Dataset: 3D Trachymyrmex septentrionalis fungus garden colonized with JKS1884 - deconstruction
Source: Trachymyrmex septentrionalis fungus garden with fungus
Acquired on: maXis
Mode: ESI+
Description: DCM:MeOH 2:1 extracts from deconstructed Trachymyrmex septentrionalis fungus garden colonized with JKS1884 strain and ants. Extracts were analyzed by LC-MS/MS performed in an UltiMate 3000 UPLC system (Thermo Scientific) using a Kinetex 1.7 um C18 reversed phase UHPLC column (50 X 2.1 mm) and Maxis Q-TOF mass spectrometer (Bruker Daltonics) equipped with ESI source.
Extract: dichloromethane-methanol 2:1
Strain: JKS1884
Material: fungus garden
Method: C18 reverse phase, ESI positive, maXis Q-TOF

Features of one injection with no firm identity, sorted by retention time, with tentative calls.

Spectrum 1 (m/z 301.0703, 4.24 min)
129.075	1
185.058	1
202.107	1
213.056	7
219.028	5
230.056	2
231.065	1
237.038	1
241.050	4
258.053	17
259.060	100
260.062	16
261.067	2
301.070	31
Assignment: Neutral losses: C2H2O to 259.060. Best ion formula, uncertain: C16H13O6+. (p = 0.79)

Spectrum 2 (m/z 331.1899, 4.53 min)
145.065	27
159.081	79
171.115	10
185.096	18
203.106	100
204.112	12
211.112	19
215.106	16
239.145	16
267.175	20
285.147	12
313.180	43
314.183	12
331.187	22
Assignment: Neutral losses: H2O to 313.180, CH2O2 + H2O to 267.175. [M+H]+ of C20H26O4; probably 15-Hydroxy-7-oxodehydroabietic acid, CC(C)(O)c1ccc2c(c1)C(=O)CC1C(C)(C(=O)O)CCCC21C or a near isomer. Class: Prenol lipids. (p = 0.75).
Ranked candidates for C20H26O4 [M+H]+: 15-Hydroxy-7-oxodehydroabietic acid, CC(C)(O)c1ccc2c(c1)C(=O)CC1C(C)(C(=O)O)CCCC21C 46%; CC(CO)c1ccc2c(c1)C(=O)CC1C(C)(C(=O)O)CCCC21C (in silico) 3%; none of these 51%

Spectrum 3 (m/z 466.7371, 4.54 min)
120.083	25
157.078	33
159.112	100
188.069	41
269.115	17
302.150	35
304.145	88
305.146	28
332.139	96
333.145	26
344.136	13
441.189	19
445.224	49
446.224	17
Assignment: No confident formula. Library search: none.

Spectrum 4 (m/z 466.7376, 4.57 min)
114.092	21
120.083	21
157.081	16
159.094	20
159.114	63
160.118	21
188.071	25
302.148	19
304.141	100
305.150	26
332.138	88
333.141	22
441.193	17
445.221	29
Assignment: Fragments with one fitting formula: 114.092 C6H12NO+. No confident formula. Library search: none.

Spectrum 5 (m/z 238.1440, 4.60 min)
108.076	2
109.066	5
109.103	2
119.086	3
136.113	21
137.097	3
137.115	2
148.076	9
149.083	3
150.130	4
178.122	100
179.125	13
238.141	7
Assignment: C13H20NO3+; most likely C13H19NO3 as [M+H]+. No structure assigned. (p = 0.86)

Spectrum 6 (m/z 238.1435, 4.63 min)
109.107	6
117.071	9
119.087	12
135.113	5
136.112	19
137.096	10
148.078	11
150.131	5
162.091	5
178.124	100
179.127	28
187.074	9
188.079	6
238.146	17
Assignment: Best ion formula, uncertain: C13H20NO3+.

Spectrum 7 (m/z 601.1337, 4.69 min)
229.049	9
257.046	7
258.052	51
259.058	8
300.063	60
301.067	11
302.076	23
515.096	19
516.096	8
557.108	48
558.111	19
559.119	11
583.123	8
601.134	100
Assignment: [M+H]+ of C32H24O12, probably CC(=O)Cc1cc(=O)c2c(O)c3c(O)cc(O)c(-c4c(O)cc(O)c5c(O)c6c(=O)cc(CC(C)O)oc6cc45)c3cc2o1. (p = 0.70).
Ranked candidates for C32H24O12 [M+H]+: CC(=O)Cc1cc(=O)c2c(O)c3c(O)cc(O)c(-c4c(O)cc(O)c5c(O)c6c(=O)cc(CC(C)O)oc6cc45)c3cc2o1 70%; none of these 30%

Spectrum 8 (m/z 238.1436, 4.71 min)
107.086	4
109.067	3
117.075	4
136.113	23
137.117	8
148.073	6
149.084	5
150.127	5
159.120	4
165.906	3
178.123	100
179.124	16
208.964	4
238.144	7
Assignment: Neutral losses: C2H4O2 to 178.123. C13H20NO3+; most likely C13H19NO3 as [M+H]+. No structure assigned. A better scan would help confirm this. (p = 0.82)

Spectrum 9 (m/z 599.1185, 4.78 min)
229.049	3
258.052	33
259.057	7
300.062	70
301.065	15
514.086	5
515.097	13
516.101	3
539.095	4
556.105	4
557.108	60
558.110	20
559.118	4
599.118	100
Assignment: Neutral losses: C2H2O to 557.108. Best ion formula, uncertain: C32H23O12+. (p = 0.82)

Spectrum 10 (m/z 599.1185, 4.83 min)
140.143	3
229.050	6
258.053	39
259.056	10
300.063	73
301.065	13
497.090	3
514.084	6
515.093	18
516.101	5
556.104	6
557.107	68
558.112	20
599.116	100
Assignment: Best ion formula, uncertain: C32H23O12+. Class: Naphthopyrans. (p = 0.82)

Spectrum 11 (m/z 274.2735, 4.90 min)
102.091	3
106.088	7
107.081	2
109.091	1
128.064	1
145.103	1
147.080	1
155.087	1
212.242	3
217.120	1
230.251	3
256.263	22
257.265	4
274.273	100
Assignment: Neutral losses: H2O to 256.263. Ion formula C16H36NO2+; adduct and structure open. A better scan would help confirm this. (p = 0.97).
Ranked candidates: Palmitic acid, CCCCCCCCCCCCCCCC(=O)O as [M+NH4]+ 23%; Lauryldiethanolamine, CCCCCCCCCCCCN(CCO)CCO as [M+H]+ 7%; none of these 70%

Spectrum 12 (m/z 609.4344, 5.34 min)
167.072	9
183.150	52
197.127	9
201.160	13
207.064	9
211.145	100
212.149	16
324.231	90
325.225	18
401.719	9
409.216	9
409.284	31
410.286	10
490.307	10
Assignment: No confident formula. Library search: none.

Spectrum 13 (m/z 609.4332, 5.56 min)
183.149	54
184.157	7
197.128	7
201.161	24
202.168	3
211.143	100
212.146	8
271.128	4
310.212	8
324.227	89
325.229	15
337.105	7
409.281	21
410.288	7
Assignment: C31H57N6O6+; most likely C31H56N6O6 as [M+H]+. No structure assigned. (p = 0.81).
Ranked candidates for C31H56N6O6 [M+H]+: CCC(C)C(NC(=O)C1CCCN1)C(=O)NC(CC(C)C)C(=O)NC(C)(C)C(=O)N1CCCC1C(=O)NC(CO)C(C)C 13%; none of these 87%

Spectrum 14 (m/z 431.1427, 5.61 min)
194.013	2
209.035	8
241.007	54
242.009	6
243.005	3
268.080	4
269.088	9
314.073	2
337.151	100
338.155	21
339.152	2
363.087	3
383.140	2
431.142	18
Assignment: Best ion formula, uncertain: C20H28N2NaO3S2+.

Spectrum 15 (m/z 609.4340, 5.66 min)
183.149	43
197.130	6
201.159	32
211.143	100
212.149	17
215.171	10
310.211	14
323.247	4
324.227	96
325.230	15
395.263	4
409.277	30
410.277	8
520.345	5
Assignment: C31H57N6O6+; most likely C31H56N6O6 as [M+H]+. No structure assigned. (p = 0.81).
Ranked candidates for C31H56N6O6 [M+H]+: CCC(C)C(NC(=O)C1CCCN1)C(=O)NC(CC(C)C)C(=O)NC(C)(C)C(=O)N1CCCC1C(=O)NC(CO)C(C)C 13%; none of these 87%

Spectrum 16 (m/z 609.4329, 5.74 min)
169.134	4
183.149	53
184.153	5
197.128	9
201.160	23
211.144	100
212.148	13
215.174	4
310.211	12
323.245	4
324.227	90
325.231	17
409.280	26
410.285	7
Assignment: C31H57N6O6+; most likely C31H56N6O6 as [M+H]+. No structure assigned. (p = 0.82).
Ranked candidates for C31H56N6O6 [M+H]+: CCC(C)C(NC(=O)C1CCCN1)C(=O)NC(CC(C)C)C(=O)NC(C)(C)C(=O)N1CCCC1C(=O)NC(CO)C(C)C 13%; none of these 87%

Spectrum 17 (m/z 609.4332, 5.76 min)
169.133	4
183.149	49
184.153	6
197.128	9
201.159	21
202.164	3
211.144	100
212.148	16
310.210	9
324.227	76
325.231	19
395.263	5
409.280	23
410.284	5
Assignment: C31H57N6O6+; most likely C31H56N6O6 as [M+H]+. No structure assigned. (p = 0.82).
Ranked candidates for C31H56N6O6 [M+H]+: CCC(C)C(NC(=O)C1CCCN1)C(=O)NC(CC(C)C)C(=O)NC(C)(C)C(=O)N1CCCC1C(=O)NC(CO)C(C)C 13%; none of these 87%

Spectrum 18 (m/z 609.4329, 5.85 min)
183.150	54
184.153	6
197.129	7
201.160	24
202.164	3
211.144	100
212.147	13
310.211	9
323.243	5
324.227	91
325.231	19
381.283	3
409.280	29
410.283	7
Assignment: C31H57N6O6+; most likely C31H56N6O6 as [M+H]+. No structure assigned. (p = 0.82).
Ranked candidates for C31H56N6O6 [M+H]+: CCC(C)C(NC(=O)C1CCCN1)C(=O)NC(CC(C)C)C(=O)NC(C)(C)C(=O)N1CCCC1C(=O)NC(CO)C(C)C 13%; none of these 87%

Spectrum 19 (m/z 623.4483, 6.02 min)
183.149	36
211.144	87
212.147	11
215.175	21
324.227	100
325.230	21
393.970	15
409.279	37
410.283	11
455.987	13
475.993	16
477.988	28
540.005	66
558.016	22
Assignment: [M+H]+ of C32H58N6O6; a weak lead is CCC(C)C(NC(=O)C1CCCN1)C(=O)NC(CC(C)C)C(=O)NC(C)(C)C(=O)N1CCCC1C(=O)NC(CO)CC(C)C or something close to it. (p = 0.50).
Ranked candidates for C32H58N6O6 [M+H]+: CCC(C)C(NC(=O)C1CCCN1)C(=O)NC(CC(C)C)C(=O)NC(C)(C)C(=O)N1CCCC1C(=O)NC(CO)CC(C)C 20%; none of these 80%

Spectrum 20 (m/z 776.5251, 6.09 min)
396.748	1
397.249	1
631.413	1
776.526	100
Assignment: Best ion formula, uncertain: C38H71N7NaO8+. Class: Polypeptides. This ion alone may not settle the call. (p = 0.88)

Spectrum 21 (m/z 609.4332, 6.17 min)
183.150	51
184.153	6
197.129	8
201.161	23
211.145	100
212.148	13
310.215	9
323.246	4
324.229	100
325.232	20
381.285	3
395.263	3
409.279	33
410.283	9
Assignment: C31H57N6O6+; most likely C31H56N6O6 as [M+H]+. No structure assigned. (p = 0.82).
Ranked candidates for C31H56N6O6 [M+H]+: CCC(C)C(NC(=O)C1CCCN1)C(=O)NC(CC(C)C)C(=O)NC(C)(C)C(=O)N1CCCC1C(=O)NC(CO)C(C)C 13%; none of these 87%

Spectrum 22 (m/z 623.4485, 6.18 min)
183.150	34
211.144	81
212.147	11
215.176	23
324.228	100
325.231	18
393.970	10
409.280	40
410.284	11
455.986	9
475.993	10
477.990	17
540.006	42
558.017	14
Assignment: [M+H]+ of C32H58N6O6; a weak lead is CCC(C)C(NC(=O)C1CCCN1)C(=O)NC(CC(C)C)C(=O)NC(C)(C)C(=O)N1CCCC1C(=O)NC(CO)CC(C)C or something close to it. (p = 0.50).
Ranked candidates for C32H58N6O6 [M+H]+: CCC(C)C(NC(=O)C1CCCN1)C(=O)NC(CC(C)C)C(=O)NC(C)(C)C(=O)N1CCCC1C(=O)NC(CO)CC(C)C 20%; none of these 80%

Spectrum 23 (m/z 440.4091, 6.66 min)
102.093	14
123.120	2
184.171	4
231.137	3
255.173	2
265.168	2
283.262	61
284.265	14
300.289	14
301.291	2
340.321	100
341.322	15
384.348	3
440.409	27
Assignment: C27H54NO3+; most likely C27H53NO3 as [M+H]+. No structure assigned. A better scan would help confirm this. (p = 0.91).
Ranked candidates for C27H53NO3 [M+H]+: CCCCCCCCCCCCCCCC(=O)OCCN1C(C)(C)CC(O)CC1(C)C (in silico) 18%; none of these 82%

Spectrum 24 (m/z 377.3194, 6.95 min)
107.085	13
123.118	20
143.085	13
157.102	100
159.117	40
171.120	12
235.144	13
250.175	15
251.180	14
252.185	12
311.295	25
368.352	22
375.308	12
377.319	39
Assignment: Best ion formula, uncertain: C28H41+. A better scan would help confirm this. (p = 0.73)

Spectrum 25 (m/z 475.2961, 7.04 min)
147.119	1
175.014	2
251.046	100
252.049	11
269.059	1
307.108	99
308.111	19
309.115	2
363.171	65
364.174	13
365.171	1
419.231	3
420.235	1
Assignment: Tentatively bis(2,4-ditert-butylphenyl) hydrogen phosphate, CC(C)(C)c1ccc(OP(=O)(O)Oc2ccc(C(C)(C)C)cc2C(C)(C)C)c(C(C)(C)C)c1 (C28H43O4P, [M+H]+). A better scan would help confirm this. (p = 0.55).
Ranked candidates for C28H43O4P [M+H]+: bis(2,4-ditert-butylphenyl) hydrogen phosphate, CC(C)(C)c1ccc(OP(=O)(O)Oc2ccc(C(C)(C)C)cc2C(C)(C)C)c(C(C)(C)C)c1 55%; none of these 45%

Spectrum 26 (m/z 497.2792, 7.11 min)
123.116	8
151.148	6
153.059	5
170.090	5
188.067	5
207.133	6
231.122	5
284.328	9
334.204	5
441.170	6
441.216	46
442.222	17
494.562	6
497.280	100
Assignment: Fragments with one fitting formula: 151.148 C11H19+. No confident formula. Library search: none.

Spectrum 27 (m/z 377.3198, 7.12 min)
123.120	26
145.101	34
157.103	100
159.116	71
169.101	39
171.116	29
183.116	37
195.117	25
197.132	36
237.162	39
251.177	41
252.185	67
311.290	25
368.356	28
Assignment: Best ion formula, uncertain: C28H41+. A better scan would help confirm this.

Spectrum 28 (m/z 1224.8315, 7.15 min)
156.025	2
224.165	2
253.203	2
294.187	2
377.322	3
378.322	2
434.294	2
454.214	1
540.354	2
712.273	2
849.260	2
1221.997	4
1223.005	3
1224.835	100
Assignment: C62H111N11NaO12+; most likely C62H111N11O12 as [M+Na]+. No structure assigned. (p = 0.90).
Ranked candidates for C62H111N11O12 [M+Na]+: Isocyclosporin A, CC=CCC(C)C1OC(=O)C(C(C)C)N(C)C(=O)C(CC(C)C)N(C)C(=O)C(CC(C)C)N(C)C(=O)C(C)NC(=O)C(C)NC(=O)C(CC(C)C)N(C)C(=O)C(C(C)C)NC(=O)C(CC(C)C)N(C)C(=O)CN(C)C(=O)C(CC)NC(=O)C1NC 7%; CC=CCC(C)C(O)C1C(=O)NC(CC)C(=O)N(C)CC(=O)N(C)C(C(C)CC)C(=O)NC(C(C)C)C(=O)N(C)C(CC(C)C)C(=O)NC(C)C(=O)NC(C)C(=O)N(C)C(CC(C)C)C(=O)N(C)C(CC(C)C)C(=O)N(C)C(C(C)C)C(=O)N1C 6%; none of these 87%

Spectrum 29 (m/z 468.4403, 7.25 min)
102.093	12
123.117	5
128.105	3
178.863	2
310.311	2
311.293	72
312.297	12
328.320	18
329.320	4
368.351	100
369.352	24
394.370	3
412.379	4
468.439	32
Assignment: Ion formula C29H58NO3+; adduct and structure open.
